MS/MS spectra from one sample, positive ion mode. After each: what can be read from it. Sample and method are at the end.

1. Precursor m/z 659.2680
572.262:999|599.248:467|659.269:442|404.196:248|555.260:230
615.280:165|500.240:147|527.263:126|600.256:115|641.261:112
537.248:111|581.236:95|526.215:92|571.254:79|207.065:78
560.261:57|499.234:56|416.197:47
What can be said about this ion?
Tentative composition C35H39N4O9+. Estimated probability 0.82. RT 15.9 min.

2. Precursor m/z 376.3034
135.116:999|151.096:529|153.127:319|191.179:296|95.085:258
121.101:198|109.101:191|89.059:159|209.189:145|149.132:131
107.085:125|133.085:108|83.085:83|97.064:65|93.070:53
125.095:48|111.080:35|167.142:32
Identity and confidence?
Likely formula C20H38O5 ([M+NH4]+, ion C20H42NO5+). Estimated probability 0.89. RT 15.9 min.

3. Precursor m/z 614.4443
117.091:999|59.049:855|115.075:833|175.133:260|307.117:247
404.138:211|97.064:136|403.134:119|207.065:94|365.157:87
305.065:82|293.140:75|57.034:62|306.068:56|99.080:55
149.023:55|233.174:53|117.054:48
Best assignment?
Likely formula C30H60O11 ([M+NH4]+, ion C30H64NO11+). Likely class: Organooxygen compounds. Estimated probability 0.88. RT 15.7 min.

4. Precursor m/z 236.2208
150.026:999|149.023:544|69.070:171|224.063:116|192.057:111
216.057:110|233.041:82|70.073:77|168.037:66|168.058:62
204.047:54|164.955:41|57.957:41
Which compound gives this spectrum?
Tentative composition C12H30NO3+. This scan alone may not settle the call. RT 16.3 min.

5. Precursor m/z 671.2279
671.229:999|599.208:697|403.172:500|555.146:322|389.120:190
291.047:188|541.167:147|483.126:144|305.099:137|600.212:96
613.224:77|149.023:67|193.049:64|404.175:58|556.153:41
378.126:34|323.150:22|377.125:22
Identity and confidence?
Likely formula C32H40O14 ([M+Na]+, ion C32H40NaO14+). Estimated probability 0.82. RT 15.5 min.

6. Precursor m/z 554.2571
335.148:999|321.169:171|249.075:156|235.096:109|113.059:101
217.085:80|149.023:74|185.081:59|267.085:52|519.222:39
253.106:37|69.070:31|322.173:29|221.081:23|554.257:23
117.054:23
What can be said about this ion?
Likely formula C27H36O11 ([M+NH4]+, ion C27H40NO11+). Estimated probability 0.90. RT 16.8 min.

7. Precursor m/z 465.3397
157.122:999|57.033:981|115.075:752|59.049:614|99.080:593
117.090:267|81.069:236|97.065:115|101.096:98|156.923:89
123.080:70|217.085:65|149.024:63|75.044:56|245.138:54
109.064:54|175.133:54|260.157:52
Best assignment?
Likely formula C24H48O8 ([M+H]+, ion C24H49O8+). Likely class: Organooxygen compounds. Estimated probability 0.86. RT 16.6 min.
Structure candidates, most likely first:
- C=CCOCC(C)OCC(C)OCC(C)OCC(C)OCC(C)OCC(C)OCC(C)O as [M+H]+ (in silico) (16%)
- PPG (8), CC(O)COC(C)COC(C)COC(C)COC(C)COC(C)COC(C)COC(C)CO as [M+H-H2O]+ (10%)
- none of these (74%)

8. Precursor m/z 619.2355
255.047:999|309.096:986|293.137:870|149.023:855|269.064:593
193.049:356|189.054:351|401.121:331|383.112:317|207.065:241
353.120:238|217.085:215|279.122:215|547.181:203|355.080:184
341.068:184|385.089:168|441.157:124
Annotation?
Tentative composition C31H39O13+. Estimated probability 0.53. RT 16.1 min.

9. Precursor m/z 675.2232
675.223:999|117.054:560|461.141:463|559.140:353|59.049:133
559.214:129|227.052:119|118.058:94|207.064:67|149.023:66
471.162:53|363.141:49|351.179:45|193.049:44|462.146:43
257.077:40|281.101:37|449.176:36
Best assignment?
Likely formula C31H40O15 ([M+Na]+, ion C31H40NaO15+). Estimated probability 0.79. RT 15.5 min.

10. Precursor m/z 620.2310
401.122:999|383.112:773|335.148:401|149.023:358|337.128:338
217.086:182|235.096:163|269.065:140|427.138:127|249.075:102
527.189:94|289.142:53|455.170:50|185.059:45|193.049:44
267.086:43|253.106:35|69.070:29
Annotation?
Likely formula C30H34O13 ([M+NH4]+, ion C30H38NO13+). Estimated probability 0.88. RT 16.7 min.

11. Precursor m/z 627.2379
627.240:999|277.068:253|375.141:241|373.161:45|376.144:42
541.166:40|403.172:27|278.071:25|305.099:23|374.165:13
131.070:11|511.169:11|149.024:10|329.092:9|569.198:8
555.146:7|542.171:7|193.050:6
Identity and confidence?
Likely formula C31H40O12 ([M+Na]+, ion C31H40NaO12+). Estimated probability 0.89. RT 15.9 min.

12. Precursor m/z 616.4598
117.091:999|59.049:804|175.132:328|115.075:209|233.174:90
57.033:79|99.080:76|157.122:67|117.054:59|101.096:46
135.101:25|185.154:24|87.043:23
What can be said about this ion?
Likely PPG (10), CC(O)COC(C)COC(C)COC(C)COC(C)COC(C)COC(C)COC(C)COC(C)COC(C)CO (C30H62O11, [M+NH4]+). Estimated probability 0.80. RT 15.4 min.
Structure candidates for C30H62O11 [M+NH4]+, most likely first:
- PPG (10), CC(O)COC(C)COC(C)COC(C)COC(C)COC(C)COC(C)COC(C)COC(C)COC(C)CO (80%)
- CC(O)COC(C)COC(C)COC(C)COC(C)COCC(C)OCC(C)OCC(C)OCC(C)OCC(C)O (6%)
- none of these (14%)

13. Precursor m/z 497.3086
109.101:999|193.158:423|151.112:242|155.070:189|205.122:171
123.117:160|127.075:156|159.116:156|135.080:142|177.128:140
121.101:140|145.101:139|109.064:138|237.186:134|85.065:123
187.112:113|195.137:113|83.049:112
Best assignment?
Likely formula C27H44O8 ([M+H]+, ion C27H45O8+). Estimated probability 0.81. RT 16.0 min.

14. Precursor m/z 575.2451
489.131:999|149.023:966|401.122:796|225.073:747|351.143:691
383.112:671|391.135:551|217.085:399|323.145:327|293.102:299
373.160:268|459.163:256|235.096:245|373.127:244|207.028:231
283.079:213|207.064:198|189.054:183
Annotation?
Likely formula C28H40O11 ([M+Na]+, ion C28H40NaO11+). This scan alone may not settle the call. Estimated probability 0.78. RT 16.7 min.

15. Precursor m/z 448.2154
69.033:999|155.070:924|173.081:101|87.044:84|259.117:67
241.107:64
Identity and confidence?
Tentatively CC1CC(=O)OC(C)CC(=O)OC(C)CC(=O)OC(C)CC(=O)OC(C)CC(=O)O1 (C20H30O10, [M+NH4]+). Estimated probability 0.51. RT 15.6 min.
Structure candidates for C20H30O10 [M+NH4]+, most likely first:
- CC1CC(=O)OC(C)CC(=O)OC(C)CC(=O)OC(C)CC(=O)OC(C)CC(=O)O1 (51%)
- none of these (49%)

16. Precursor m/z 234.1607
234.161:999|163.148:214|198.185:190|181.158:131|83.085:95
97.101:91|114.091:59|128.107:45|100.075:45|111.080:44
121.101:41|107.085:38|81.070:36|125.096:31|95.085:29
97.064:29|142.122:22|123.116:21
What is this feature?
Tentative composition C12H25ClNO+. Estimated probability 0.79. RT 16.1 min.

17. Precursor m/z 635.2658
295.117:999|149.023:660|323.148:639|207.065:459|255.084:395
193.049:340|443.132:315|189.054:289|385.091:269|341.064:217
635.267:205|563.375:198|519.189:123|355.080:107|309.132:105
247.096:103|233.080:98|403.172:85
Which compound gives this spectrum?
Tentative composition C30H44NaO13+. This ion alone may not settle the call. Estimated probability 0.61. RT 15.5 min.

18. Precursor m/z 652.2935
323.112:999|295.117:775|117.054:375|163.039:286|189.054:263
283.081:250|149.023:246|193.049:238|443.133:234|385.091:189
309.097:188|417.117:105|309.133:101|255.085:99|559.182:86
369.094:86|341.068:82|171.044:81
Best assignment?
Likely formula C32H42O13 ([M+NH4]+, ion C32H46NO13+). Estimated probability 0.82. RT 15.6 min.

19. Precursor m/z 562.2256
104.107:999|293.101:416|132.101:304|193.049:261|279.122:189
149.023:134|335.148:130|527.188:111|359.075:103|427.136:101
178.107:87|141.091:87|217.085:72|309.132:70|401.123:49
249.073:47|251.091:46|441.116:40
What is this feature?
Tentative composition C28H36NO11+. Estimated probability 0.74. RT 16.7 min.

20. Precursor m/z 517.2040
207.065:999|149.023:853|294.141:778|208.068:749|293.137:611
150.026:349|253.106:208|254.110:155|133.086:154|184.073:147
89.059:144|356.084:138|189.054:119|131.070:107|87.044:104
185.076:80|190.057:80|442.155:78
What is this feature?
Likely formula C27H32O10 ([M+H]+, ion C27H33O10+). This scan alone may not settle the call. Estimated probability 0.79. RT 15.9 min.

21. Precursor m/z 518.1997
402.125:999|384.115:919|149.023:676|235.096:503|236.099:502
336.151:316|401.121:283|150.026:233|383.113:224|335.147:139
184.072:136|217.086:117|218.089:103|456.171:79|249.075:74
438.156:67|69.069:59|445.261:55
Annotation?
The ion is C26H32NO10+. This scan alone may not settle the call. Much of the strong signal is not assigned to this ion. RT 16.5 min.

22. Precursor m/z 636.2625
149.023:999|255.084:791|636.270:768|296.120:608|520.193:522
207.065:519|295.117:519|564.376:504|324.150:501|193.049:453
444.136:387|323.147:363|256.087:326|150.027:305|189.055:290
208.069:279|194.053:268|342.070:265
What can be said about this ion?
Likely formula C31H38O13 ([M+NH4]+, ion C31H42NO13+). This ion alone may not settle the call. Estimated probability 0.71. RT 15.5 min.

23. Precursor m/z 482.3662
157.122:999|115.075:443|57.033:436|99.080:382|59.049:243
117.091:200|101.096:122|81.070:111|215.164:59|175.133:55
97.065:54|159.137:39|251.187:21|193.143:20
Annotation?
Likely formula C24H48O8 ([M+NH4]+, ion C24H52NO8+). Likely class: Organooxygen compounds. Estimated probability 0.88. RT 16.1 min.
Structure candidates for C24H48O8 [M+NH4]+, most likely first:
- C=CCOCC(C)OCC(C)OCC(C)OCC(C)OCC(C)OCC(C)OCC(C)O (in silico) (22%)
- none of these (78%)

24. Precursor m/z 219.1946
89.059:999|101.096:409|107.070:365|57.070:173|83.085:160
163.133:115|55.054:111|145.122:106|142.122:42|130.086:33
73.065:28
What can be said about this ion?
Likely 1-[2-(2-butoxyethoxy)ethoxy]butane, CCCCOCCOCCOCCCC (C12H26O3, [M+H]+). Likely class: Organooxygen compounds. Estimated probability 0.72. RT 16.3 min.
Structure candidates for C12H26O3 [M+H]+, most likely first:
- 1-[2-(2-butoxyethoxy)ethoxy]butane, CCCCOCCOCCOCCCC (72%)
- none of these (28%)

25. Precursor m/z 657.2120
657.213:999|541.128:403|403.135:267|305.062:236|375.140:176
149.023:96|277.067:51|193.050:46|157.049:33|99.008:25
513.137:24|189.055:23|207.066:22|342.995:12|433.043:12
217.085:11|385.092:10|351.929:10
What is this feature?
Likely formula C31H38O14 ([M+Na]+, ion C31H38NaO14+). Estimated probability 0.80. RT 15.8 min.

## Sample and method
Source given for the study: environmental samples
Acquired on: LTQ Orbitrap Elite
Preparation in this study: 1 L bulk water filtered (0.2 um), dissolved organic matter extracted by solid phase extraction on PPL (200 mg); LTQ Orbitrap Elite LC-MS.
Extract: solid phase extraction, PPL 200 mg
Material: bulk seawater dissolved organic matter
Dataset: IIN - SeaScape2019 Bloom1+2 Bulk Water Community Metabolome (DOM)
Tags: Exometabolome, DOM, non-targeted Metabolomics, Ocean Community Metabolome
